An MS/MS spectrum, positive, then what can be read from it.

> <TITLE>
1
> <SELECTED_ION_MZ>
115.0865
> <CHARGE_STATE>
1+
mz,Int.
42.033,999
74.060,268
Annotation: Best ion formula, uncertain: C5H11N2O+. Confidence 0.72. Eluted at 710 s.
Annotated peaks: 74.060: C3H8NO+ (loss of C2H3N); 42.033: C2H4N+ (loss of C3H7NO)

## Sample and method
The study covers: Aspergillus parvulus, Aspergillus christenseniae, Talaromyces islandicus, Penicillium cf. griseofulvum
Acquired on: 6545 Q-TOF LC/MS
Study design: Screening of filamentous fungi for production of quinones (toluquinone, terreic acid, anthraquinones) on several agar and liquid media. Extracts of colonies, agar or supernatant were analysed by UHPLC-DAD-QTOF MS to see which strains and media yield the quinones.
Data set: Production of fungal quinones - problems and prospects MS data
